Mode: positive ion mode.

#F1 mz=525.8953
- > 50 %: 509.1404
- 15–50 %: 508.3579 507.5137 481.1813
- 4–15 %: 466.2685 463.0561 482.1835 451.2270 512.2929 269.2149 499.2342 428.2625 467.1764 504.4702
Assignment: Likely inorganic or metal-containing ion. A better scan would help confirm this. Estimated probability 0.78. It comes off at 79 s.

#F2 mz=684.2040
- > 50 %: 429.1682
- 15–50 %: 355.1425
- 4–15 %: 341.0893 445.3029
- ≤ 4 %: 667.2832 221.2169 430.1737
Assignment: Likely siloxane background ion. A better scan would help confirm this. Estimated probability 0.93. It comes off at 84 s.

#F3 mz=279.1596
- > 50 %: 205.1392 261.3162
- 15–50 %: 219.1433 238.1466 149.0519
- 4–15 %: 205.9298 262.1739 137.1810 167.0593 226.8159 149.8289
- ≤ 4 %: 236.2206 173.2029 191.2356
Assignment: Ion formula probably C16H23O4+. A better scan would help confirm this. Some main peaks are unassigned, so the spectrum may be mixed. It comes off at 86 s.

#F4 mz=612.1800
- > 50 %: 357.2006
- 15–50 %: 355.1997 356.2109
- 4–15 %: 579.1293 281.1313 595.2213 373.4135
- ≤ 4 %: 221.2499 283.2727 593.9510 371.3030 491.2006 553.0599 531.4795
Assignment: Likely siloxane background ion. A better scan would help confirm this. Estimated probability 0.80. It comes off at 87 s.

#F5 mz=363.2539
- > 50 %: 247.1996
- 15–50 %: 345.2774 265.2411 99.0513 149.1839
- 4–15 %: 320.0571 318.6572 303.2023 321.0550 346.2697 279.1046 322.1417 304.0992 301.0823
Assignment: Ion formula probably C22H35O4+. A better scan would help confirm this. Some main peaks are unassigned, so the spectrum may be mixed. It comes off at 88 s.

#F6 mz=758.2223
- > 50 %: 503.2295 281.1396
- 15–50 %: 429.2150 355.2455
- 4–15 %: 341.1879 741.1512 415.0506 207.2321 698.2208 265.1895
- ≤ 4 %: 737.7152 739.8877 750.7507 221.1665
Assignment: Likely siloxane background ion. A better scan would help confirm this. Estimated probability 0.93. It comes off at 104 s.

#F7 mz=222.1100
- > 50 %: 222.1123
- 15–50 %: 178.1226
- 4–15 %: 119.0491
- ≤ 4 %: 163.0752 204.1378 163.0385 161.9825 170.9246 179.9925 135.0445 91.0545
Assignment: Likely formula C12H15NO3 ([M+H]+, ion C12H16NO3+). Estimated probability 0.87. It comes off at 104 s.
Annotated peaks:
- 119.0491: C8H7O+
- 163.0385: C9H7O3+ (C3H9N lost)
- 163.0752: C10H11O2+ (C2H5NO lost)
- 178.1226: C11H16NO+ (CO2 lost)
- 222.1123: precursor

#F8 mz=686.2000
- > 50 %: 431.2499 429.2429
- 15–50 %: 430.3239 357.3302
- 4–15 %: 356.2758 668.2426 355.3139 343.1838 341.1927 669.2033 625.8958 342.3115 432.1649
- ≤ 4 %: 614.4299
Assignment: Likely siloxane background ion. A better scan would help confirm this. Estimated probability 0.93. It comes off at 108 s.

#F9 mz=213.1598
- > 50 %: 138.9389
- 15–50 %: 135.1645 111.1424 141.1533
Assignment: Ion formula probably C11H21N2O2+. Some main peaks are unassigned, so the spectrum may be mixed. It comes off at 113 s.

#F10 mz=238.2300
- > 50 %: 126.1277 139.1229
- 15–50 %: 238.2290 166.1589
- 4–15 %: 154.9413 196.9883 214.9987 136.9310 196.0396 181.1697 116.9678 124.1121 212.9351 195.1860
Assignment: Formula: undetermined. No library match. It comes off at 114 s.

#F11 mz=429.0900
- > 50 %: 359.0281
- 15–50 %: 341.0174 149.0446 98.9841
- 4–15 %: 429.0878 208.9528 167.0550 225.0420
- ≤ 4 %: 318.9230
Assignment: Likely siloxane background ion. Estimated probability 0.95. It comes off at 116 s.

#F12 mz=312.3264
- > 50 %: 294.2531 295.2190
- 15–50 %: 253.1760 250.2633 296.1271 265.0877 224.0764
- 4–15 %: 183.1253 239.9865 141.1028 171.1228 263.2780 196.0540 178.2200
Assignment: Ion formula probably C20H42NO+. A better scan would help confirm this. It comes off at 123 s.

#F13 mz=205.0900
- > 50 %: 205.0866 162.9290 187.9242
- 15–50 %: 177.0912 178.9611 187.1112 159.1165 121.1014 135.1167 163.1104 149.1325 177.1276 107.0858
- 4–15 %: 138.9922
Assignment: Low-mass fragments fit 159.1165 C12H15+. Formula: undetermined. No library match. It comes off at 125 s.

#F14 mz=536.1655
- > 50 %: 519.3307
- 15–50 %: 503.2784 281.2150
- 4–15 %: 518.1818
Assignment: Likely siloxane background ion. A better scan would help confirm this. Estimated probability 0.93. It comes off at 130 s.

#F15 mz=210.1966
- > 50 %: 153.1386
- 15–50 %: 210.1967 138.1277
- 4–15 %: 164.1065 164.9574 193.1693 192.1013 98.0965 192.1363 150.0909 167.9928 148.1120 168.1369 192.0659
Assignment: Ion formula probably C12H24N3+. A better scan would help confirm this. Estimated probability 0.71. It comes off at 136 s.
Annotated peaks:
- 98.0965: C6H12N+
- 138.1277: C9H16N+ (C3H8N2 lost)
- 153.1386: C9H17N2+ (C3H7N lost)
- 193.1693: C12H21N2+ (NH3 lost)
- 210.1967: precursor

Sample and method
Sample origin: Homo sapiens
MS platform: LTQ Orbitrap Velos
Time: 24 h
Method: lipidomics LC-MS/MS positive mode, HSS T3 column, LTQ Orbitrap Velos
Treatment: mock infection
Material: primary human airway epithelial cells
Dataset: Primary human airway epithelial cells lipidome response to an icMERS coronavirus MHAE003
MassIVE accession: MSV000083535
